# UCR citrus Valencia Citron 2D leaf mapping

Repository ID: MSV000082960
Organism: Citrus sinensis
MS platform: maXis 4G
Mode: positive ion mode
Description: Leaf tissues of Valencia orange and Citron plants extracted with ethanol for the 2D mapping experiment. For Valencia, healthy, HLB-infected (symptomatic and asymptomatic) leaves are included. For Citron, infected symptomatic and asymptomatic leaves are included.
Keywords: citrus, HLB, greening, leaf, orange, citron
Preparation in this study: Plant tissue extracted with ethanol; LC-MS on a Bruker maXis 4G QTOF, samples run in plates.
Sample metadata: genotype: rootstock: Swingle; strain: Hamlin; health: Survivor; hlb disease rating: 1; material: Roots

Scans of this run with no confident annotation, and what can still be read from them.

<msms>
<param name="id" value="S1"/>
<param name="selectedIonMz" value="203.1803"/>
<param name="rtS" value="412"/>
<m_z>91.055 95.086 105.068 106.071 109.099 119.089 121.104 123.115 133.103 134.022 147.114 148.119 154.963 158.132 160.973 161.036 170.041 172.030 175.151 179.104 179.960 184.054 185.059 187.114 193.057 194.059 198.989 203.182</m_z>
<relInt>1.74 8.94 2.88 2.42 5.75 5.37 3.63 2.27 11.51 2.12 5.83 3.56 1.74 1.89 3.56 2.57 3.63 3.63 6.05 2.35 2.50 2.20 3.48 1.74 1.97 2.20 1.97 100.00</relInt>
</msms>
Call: Best ion formula, uncertain: C15H23+.

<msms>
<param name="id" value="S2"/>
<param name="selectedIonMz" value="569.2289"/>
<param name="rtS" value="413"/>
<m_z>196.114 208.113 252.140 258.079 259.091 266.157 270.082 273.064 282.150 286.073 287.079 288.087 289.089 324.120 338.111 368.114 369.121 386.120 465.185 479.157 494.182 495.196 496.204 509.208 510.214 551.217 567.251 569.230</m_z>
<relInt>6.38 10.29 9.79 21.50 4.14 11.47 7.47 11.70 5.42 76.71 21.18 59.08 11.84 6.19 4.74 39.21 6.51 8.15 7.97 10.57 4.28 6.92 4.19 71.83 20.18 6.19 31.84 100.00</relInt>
<ann>"C14H14N+" "C15H14N+" "C17H18NO+" "C14H12NO4+" "" "C18H20NO+" "" "" "C18H20NO2+" "C15H12NO5+" "" "C15H14NO5+" "" "" "" "C20H18NO6+" "" "" "C29H25N2O4+" "" "" "C30H27N2O5+ (C3H6O2 lost)" "" "C31H29N2O5+ (C2H4O2 lost)" "" "C33H31N2O6+ (H2O lost)" "" "precursor"</ann>
</msms>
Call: Best ion formula, uncertain: C33H33N2O7+. (p = 0.79)

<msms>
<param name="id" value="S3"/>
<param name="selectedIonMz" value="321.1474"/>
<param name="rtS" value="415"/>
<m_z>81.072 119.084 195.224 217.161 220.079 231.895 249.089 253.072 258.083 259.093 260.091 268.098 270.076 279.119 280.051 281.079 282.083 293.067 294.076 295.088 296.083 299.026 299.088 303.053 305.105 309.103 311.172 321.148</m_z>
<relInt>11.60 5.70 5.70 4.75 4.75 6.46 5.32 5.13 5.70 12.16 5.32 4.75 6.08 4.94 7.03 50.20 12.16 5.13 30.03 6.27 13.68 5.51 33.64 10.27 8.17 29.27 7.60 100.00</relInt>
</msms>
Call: Ion formula C19H22NaO3+; adduct and structure open. This ion alone may not settle the call. Some main peaks are unassigned, so the spectrum may be mixed.

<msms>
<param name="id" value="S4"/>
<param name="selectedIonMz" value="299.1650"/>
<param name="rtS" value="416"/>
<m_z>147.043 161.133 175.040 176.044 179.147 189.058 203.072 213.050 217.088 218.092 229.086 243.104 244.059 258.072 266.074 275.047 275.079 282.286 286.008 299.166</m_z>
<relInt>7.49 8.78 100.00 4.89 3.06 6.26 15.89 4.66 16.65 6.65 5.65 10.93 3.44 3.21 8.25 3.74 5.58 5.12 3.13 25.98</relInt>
<ann>"" "C12H17+" "C10H7O3+" "" "" "" "C12H11O3+ (C7H12 lost)" "" "C13H13O3+ (C6H10 lost)" "" "C14H13O3+ (C5H10 lost)" "C15H15O3+ (C4H8 lost)" "" "" "" "" "" "" "" "precursor"</ann>
</msms>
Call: C19H23O3+; most likely C19H22O3 as [M+H]+. No structure assigned. This scan alone may not settle the call. (p = 0.84).
Candidates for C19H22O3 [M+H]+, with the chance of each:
ostruthin, CC(C)=CCCC(C)=CCc1cc2ccc(=O)oc2cc1O (0.23)
7-(3-methylbut-2-enoxy)-6-(3-methylbut-2-enyl)chromen-2-one, CC(C)=CCOc1cc2oc(=O)ccc2cc1CC=C(C)C (0.04)
8-(3',3'-dimethylallyl)-7-(3',3'-dimethylallyloxy)coumarin, CC(C)=CCOc1ccc2ccc(=O)oc2c1CC=C(C)C (0.04)
none of these (0.69)

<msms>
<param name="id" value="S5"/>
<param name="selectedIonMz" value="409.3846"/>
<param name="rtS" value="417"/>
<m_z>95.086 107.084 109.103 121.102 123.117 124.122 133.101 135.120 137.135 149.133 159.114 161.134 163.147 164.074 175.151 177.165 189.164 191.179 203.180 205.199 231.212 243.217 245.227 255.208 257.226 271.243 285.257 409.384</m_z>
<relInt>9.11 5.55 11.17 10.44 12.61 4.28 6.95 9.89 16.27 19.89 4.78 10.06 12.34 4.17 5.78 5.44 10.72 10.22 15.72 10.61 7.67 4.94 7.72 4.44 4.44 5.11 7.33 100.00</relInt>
<ann>"C7H11+" "" "" "C9H13+" "C9H15+" "" "C10H13+" "" "" "C11H17+" "" "C12H17+" "C12H19+" "" "" "C13H21+" "C14H21+" "C14H23+" "C15H23+" "" "C17H27+" "" "C18H29+" "" "C19H29+" "C20H31+" "C21H33+" "precursor"</ann>
</msms>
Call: Best ion formula, uncertain: C30H49+. (p = 0.84)

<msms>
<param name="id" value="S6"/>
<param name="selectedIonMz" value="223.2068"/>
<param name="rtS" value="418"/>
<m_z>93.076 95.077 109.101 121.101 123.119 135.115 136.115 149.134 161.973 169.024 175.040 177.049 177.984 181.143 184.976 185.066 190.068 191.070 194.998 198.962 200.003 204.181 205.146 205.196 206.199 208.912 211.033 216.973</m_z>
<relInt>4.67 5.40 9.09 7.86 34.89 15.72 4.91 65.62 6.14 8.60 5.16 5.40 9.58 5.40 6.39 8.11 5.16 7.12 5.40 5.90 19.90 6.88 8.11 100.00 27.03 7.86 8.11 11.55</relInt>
<ann>"" "" "C8H13+" "C9H13+" "" "" "" "C11H17+ (C4H10O lost)" "" "" "" "" "" "" "" "" "" "" "" "" "" "" "" "C15H25+ (H2O lost)" "" "" "" ""</ann>
</msms>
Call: Ion formula C15H27O+; adduct and structure open. This scan alone may not settle the call. (p = 0.94).
Candidates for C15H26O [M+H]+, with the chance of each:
Patchoulol, CC1CCC2(O)C(C)(C)C3CCC2(C)C1C3 (0.08)
2,3,5,9-tetramethyltricyclo[6.3.0.01,5]undecan-2-ol, CC1CCC23C1CCC2(C)CC(C)C3(C)O (0.07)
none of these (0.85)

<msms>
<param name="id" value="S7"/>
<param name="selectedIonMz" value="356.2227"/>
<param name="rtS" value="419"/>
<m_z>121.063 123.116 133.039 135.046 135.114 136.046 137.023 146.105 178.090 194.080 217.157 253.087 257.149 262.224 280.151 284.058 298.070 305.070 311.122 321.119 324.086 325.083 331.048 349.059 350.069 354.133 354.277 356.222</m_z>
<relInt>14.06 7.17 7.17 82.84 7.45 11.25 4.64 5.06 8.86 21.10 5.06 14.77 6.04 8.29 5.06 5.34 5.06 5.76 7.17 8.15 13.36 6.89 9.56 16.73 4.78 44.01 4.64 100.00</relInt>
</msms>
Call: Best ion formula, uncertain: C22H30NO3+.

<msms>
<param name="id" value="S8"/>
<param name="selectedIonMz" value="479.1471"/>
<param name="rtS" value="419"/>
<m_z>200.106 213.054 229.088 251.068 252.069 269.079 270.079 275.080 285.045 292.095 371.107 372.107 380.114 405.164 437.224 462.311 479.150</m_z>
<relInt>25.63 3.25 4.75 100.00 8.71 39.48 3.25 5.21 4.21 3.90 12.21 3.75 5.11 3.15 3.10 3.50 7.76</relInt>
<ann>"" "" "C14H13O3+" "C14H12NaO3+" "" "C14H14NaO4+" "" "" "" "" "" "" "" "" "" "" "precursor"</ann>
</msms>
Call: Ion formula C28H24NaO6+; adduct and structure open. This scan alone may not settle the call. (p = 0.97)

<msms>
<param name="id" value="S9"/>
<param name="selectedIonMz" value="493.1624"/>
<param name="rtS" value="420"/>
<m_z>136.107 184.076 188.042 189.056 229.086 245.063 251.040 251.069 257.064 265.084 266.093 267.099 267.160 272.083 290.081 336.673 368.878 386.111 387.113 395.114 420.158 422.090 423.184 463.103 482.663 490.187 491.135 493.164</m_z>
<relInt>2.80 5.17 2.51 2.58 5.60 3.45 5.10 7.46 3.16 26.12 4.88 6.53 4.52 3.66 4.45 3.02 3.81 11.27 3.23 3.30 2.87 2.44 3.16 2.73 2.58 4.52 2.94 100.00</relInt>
<ann>"" "" "" "C11H9O3+" "" "C17H9O2+" "" "" "" "C15H14NaO3+" "" "C15H16NaO3+" "" "" "" "" "" "" "" "" "" "" "" "" "" "" "" "precursor"</ann>
</msms>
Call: C29H26NaO6+; most likely C29H26O6 as [M+Na]+. No structure assigned. This scan alone may not settle the call. (p = 0.77)

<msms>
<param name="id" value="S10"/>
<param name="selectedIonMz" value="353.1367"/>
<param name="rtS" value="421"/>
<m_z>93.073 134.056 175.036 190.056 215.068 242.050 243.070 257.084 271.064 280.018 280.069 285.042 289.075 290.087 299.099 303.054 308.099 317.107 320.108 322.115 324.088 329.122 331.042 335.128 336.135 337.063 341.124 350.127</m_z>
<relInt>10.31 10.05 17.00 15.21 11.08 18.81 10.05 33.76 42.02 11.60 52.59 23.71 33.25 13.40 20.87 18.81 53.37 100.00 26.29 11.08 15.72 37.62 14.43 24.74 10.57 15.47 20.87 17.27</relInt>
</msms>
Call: Best ion formula, uncertain: C21H21O5+. This scan alone may not settle the call. Some main peaks are unassigned, so the spectrum may be mixed.

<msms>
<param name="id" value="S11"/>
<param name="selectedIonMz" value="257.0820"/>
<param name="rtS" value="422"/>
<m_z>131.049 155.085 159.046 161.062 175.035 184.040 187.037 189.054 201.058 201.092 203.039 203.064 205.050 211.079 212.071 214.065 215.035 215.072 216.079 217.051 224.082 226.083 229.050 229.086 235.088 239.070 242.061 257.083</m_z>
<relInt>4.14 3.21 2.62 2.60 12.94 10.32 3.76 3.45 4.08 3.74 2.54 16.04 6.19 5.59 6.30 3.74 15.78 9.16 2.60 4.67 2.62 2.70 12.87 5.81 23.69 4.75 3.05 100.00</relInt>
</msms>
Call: Ion formula C15H13O4+; adduct and structure open.

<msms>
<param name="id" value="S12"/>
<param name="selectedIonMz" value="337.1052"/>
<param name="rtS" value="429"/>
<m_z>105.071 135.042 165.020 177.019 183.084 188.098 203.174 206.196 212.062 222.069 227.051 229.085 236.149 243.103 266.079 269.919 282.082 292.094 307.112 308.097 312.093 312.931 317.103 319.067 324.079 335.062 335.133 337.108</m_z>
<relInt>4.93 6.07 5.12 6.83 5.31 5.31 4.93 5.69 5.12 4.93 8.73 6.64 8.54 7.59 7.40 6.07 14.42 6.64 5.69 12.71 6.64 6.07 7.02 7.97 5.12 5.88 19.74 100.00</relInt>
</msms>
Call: Best ion formula, uncertain: C18H18NaO5+. This ion alone may not settle the call.

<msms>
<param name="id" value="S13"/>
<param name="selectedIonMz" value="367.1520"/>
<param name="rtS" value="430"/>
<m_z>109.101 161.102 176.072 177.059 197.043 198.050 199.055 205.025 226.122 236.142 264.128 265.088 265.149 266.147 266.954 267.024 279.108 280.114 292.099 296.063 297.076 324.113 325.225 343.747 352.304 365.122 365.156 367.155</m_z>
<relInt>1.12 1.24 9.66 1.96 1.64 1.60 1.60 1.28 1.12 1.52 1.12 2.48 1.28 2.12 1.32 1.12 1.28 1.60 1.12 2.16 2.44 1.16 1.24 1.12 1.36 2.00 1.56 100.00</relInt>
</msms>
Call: Best ion formula, uncertain: C20H24NaO5+. This scan alone may not settle the call.

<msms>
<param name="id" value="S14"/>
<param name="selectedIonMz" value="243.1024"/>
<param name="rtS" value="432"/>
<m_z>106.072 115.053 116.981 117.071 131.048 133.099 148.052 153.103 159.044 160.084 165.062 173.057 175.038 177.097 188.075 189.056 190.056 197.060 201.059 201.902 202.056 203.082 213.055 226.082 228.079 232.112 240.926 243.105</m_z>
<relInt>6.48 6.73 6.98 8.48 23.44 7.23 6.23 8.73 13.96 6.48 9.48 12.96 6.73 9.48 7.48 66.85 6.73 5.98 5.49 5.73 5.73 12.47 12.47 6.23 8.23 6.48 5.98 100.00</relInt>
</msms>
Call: Ion formula C15H15O3+; adduct and structure open.

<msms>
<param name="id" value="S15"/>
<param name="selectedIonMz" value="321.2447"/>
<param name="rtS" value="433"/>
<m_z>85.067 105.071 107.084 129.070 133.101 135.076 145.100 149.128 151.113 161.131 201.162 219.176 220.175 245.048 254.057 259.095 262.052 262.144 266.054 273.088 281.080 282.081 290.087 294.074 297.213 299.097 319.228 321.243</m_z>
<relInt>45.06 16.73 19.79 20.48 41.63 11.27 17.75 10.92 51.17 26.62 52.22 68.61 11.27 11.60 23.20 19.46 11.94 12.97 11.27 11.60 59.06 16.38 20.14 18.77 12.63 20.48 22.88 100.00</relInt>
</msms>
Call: Best ion formula, uncertain: C20H33O3+. This scan alone may not settle the call.

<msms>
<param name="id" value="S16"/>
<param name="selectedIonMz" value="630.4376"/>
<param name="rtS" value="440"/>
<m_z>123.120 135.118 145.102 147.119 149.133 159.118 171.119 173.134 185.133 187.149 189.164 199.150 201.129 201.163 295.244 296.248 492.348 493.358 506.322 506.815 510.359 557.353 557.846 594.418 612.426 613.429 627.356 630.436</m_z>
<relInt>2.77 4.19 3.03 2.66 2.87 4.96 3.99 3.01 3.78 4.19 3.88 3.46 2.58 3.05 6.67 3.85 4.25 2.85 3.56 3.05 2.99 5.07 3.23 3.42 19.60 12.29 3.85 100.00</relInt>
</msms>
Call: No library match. Ranked ion formulas (unconfirmed): C35H61NNaO7+ (82% of fragment height). Precursor loses H2O to 612.426, 2 H2O to 594.418. Fragments with one fitting formula: 173.134 C13H17+, 159.118 C12H15+, 149.133 C11H17+, 145.102 C11H13+, 135.118 C10H15+.

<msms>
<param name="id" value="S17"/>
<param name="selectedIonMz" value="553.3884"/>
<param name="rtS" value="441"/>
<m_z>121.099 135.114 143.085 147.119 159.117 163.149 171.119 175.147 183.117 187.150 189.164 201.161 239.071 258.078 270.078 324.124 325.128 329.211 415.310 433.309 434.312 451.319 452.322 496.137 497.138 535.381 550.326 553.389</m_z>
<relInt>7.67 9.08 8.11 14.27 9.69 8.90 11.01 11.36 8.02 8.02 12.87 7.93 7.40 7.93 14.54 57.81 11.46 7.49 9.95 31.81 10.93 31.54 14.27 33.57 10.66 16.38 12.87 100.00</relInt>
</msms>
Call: Best ion formula, uncertain: C35H53O5+. This scan alone may not settle the call.

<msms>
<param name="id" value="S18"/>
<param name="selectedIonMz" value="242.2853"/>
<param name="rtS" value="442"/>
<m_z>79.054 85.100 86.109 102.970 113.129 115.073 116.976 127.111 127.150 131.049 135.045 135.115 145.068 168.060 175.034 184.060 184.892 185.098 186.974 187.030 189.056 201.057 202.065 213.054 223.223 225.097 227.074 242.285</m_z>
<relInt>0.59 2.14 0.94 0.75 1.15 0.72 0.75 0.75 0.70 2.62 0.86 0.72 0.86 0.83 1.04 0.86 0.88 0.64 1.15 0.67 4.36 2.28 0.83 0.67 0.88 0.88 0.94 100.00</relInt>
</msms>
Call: Best ion formula, uncertain: C16H36N+.

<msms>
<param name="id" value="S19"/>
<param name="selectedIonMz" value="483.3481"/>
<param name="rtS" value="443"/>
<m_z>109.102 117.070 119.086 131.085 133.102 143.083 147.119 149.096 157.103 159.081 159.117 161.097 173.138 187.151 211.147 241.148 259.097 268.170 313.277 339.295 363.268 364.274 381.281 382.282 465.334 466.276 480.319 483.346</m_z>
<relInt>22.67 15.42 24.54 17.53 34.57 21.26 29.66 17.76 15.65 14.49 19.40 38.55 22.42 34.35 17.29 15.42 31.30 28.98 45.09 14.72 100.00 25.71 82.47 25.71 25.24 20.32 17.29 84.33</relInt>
<ann>"C8H13+" "C9H9+" "C9H11+" "C10H11+" "C10H13+" "" "" "C10H13O+" "" "C11H11O+" "C12H15+" "C11H13O+" "" "C14H19+" "" "" "C15H15O4+" "" "C19H37O3+" "" "C26H35O+" "" "C26H37O2+" "" "C31H45O3+ (H2O lost)" "" "" "precursor"</ann>
</msms>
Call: Best ion formula, uncertain: C31H47O4+. (p = 0.87)
